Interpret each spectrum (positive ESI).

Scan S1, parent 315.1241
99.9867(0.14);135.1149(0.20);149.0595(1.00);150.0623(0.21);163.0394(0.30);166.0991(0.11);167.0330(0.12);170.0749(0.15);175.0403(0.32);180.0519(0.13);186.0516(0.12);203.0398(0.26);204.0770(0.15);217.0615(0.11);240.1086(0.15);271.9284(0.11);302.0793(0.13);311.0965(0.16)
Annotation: Best ion formula, uncertain: C18H19O5+. This scan alone may not settle the call. RT 344 s.
Peak formulas, by exact mass: 149.0595: C9H9O2+ loss of C9H10O3 | 163.0394: C9H7O3+ loss of C9H12O2 | 167.0330: C8H7O4+ loss of C10H12O | 175.0403: C10H7O3+ loss of C8H12O2

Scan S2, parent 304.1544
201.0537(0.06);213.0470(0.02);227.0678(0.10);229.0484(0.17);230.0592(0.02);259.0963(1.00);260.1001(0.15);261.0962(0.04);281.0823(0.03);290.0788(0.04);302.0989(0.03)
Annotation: Best ion formula, uncertain: C17H22NO4+. RT 349 s.
Peak formulas, by exact mass: 201.0537: C12H9O3+ loss of C5H13NO | 259.0963: C15H15O4+ loss of C2H7N

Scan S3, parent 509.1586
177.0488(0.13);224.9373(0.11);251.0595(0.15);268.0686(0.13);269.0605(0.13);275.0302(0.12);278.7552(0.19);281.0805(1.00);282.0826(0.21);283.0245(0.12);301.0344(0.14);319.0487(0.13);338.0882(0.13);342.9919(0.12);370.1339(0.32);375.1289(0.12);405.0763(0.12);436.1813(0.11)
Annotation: Likely formula C29H26O7 ([M+Na]+, ion C29H26NaO7+). This scan alone may not settle the call. RT 353 s.
Peak formulas, by exact mass: 275.0302: C15H8NaO4+

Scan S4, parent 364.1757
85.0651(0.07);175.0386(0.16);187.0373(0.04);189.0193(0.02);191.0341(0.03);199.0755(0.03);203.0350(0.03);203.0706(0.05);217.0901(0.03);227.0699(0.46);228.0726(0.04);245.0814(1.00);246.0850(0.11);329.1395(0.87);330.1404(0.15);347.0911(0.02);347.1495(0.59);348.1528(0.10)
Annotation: [M+NH4]+ of C19H22O6; a weak lead is CC(C)CC(=O)OC1C(O)c2c(ccc3ccc(=O)oc23)OC1(C)C or something close to it. Likely class: Coumarins and derivatives. RT 354 s.
Chance of each structure for C19H22O6 [M+NH4]+: CC(C)CC(=O)OC1C(O)c2c(ccc3ccc(=O)oc23)OC1(C)C 0.34 | CC(C)CC(=O)OC1c2c(ccc3ccc(=O)oc23)OC(C)(C)C1O 0.08 | CCC(C)C(=O)OC1C(O)c2c(ccc3ccc(=O)oc23)OC1(C)C 0.06 | CCC(C)C(=O)OC1c2c(ccc3ccc(=O)oc23)OC(C)(C)C1O 0.03 | other 0.49
Peak formulas, by exact mass: 85.0651: C5H9O+ | 175.0386: C10H7O3+ loss of C9H19NO3 | 203.0706: C12H11O3+ loss of C7H15NO3 | 245.0814: C14H13O4+ loss of C5H13NO2 | 329.1395: C19H21O5+ loss of H2O + NH3 | 347.1495: C19H23O6+ loss of NH3

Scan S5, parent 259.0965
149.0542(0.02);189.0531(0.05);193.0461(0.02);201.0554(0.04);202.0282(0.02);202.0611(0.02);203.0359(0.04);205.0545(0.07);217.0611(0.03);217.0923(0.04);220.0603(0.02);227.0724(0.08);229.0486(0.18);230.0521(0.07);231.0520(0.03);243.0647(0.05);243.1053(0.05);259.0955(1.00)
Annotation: [M+H]+ of C15H14O4; a weak lead is Xanthoxyletin, COc1c2c(cc3oc(=O)ccc13)OC(C)(C)C=C2 or something close to it. RT 340 s.

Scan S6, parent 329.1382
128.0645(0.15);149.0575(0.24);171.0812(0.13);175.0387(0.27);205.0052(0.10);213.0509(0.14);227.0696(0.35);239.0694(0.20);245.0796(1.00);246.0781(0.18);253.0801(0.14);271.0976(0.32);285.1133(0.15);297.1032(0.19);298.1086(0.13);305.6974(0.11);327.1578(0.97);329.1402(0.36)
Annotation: Best ion formula, uncertain: C19H21O5+. RT 358 s.
Peak formulas, by exact mass: 171.0812: C12H11O+ loss of C7H10O4 | 175.0387: C10H7O3+ loss of C9H14O2 | 227.0696: C14H11O3+ loss of C5H10O2 | 239.0694: C15H11O3+ loss of C4H10O2 | 245.0796: C14H13O4+ loss of C5H8O | 271.0976: C16H15O4+ loss of C3H6O | 285.1133: C17H17O4+ loss of C2H4O | 329.1402: C19H21O5+ precursor

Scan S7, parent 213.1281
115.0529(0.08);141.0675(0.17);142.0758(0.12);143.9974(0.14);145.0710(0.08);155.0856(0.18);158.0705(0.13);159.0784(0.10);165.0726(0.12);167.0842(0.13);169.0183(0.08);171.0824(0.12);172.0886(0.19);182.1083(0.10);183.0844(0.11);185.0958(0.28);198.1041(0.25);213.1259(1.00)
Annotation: Best ion formula, uncertain: C15H17O+. This scan alone may not settle the call. RT 360 s.

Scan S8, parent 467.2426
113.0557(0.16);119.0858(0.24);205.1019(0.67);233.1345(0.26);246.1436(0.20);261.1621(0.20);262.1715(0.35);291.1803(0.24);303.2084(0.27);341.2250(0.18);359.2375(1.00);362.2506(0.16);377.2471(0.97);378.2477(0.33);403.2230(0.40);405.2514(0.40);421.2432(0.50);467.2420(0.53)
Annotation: Best ion formula, uncertain: C28H35O6+. RT 340 s.
Peak formulas, by exact mass: 119.0858: C9H11+ | 205.1019: C16H13+ | 261.1621: C20H21+ | 291.1803: C14H27O6+ loss of C14H8 | 303.2084: C23H27+ loss of C5H8O6 | 341.2250: C26H29+ loss of C2H6O6 | 359.2375: C26H31O+ loss of C2H4O5 | 377.2471: C26H33O2+ loss of C2H2O4 | 403.2230: C27H31O3+ loss of CH2O2 + H2O | 467.2420: C28H35O6+ precursor

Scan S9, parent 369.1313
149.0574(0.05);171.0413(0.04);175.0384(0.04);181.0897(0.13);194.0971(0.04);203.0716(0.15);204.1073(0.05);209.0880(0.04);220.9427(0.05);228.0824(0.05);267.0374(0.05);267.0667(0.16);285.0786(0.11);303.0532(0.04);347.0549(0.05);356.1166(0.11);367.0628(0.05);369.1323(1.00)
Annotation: Best ion formula, uncertain: C19H22NaO6+. This scan alone may not settle the call. RT 351 s.

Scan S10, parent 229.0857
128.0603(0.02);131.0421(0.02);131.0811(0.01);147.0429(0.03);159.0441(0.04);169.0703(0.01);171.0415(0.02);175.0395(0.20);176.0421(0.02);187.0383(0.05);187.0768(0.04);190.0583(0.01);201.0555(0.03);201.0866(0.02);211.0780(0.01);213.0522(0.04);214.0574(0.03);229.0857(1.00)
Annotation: Likely formula C14H12O3 ([M+H]+, ion C14H13O3+). Likely class: Coumarins and derivatives. This scan alone may not settle the call. RT 355 s.
Chance of each structure for C14H12O3 [M+H]+: Seselin, CC1(C)C=Cc2c(ccc3ccc(=O)oc23)O1 0.08 | angenomalin, C=C(C)C1Cc2c(ccc3ccc(=O)oc23)O1 0.07 | other 0.85
Peak formulas, by exact mass: 147.0429: C9H7O2+ loss of C5H6O | 159.0441: C10H7O2+ loss of C4H6O | 175.0395: C10H7O3+ loss of C4H6 | 187.0383: C11H7O3+ loss of C3H6 | 187.0768: C12H11O2+ loss of C2H2O | 201.0555: C12H9O3+ loss of C2H4 | 229.0857: C14H13O3+ precursor

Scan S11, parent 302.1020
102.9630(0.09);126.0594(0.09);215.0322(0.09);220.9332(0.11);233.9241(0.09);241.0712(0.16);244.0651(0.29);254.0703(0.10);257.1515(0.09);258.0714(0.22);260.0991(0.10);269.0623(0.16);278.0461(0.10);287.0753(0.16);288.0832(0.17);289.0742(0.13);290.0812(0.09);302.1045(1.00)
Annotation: Best ion formula, uncertain: C16H16NO5+. RT 342 s.

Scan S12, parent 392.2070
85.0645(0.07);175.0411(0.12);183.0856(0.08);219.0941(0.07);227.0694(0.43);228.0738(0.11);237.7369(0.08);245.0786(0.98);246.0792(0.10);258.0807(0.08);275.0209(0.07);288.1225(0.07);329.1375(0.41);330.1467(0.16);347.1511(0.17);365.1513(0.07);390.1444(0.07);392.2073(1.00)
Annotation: Best ion formula, uncertain: C21H30NO6+. RT 354 s.
Peak formulas, by exact mass: 85.0645: C5H9O+ | 183.0856: C6H15O6+ | 245.0786: C14H13O4+ loss of C7H17NO2 | 288.1225: C16H18NO4+ loss of C5H12O2 | 329.1375: C19H21O5+ loss of C2H9NO | 347.1511: C19H23O6+ loss of C2H7N | 392.2073: C21H30NO6+ precursor

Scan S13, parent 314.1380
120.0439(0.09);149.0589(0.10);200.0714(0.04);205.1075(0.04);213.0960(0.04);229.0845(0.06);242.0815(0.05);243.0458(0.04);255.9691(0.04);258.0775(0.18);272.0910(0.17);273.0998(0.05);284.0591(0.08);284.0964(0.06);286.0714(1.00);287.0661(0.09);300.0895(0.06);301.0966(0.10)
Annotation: Best ion formula, uncertain: C18H20NO4+. Some main peaks are unassigned, so the spectrum may be mixed. RT 359 s.

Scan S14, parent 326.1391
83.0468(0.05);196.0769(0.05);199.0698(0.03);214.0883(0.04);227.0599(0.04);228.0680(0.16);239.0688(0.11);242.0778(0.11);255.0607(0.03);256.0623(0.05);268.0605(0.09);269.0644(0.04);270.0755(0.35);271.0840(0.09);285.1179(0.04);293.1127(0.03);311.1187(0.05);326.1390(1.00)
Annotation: Best ion formula, uncertain: C19H20NO4+. This scan alone may not settle the call. RT 343 s.
Chance of each structure for C19H19NO4 [M+H]+: Glycocitrine-I, CC(C)=CCc1c(O)cc(O)c2c(=O)c3cccc(O)c3n(C)c12 0.13 | Junosine, CC(C)=CCc1c(O)cc2c(c1O)c(=O)c1cccc(O)c1n2C 0.07 | Buxifoliadine C, COc1cc2[nH]c3c(O)cccc3c(=O)c2c(O)c1CC=C(C)C 0.07 | other 0.73
Peak formulas, by exact mass: 196.0769: C13H10NO+ loss of C6H10O3 | 239.0688: C15H11O3+ loss of C4H9NO | 256.0623: C14H10NO4+ loss of C5H10 | 268.0605: C15H10NO4+ loss of C4H10 | 270.0755: C15H12NO4+ loss of C4H8 | 326.1390: C19H20NO4+ precursor

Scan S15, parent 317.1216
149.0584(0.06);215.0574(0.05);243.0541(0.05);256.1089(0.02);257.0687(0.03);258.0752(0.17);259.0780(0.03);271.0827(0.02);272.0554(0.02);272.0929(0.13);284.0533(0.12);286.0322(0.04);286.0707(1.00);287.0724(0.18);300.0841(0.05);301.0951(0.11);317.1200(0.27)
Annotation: Likely formula C17H17NO5 ([M+H]+, ion C17H18NO5+). Likely class: Quinolines and derivatives. The selected precursor is its M+1 isotope peak. RT 360 s.

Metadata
Organism: Citrus sinensis
Mass spectrometer: maXis 4G
Preparation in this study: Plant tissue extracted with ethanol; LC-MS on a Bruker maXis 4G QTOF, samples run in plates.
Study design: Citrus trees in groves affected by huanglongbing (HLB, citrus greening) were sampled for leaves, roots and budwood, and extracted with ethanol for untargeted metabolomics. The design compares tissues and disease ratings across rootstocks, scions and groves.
Run details: material: Roots; health: Sick; strain: Hamlin; hlb disease rating: 3; genotype: rootstock: Swingle
Title: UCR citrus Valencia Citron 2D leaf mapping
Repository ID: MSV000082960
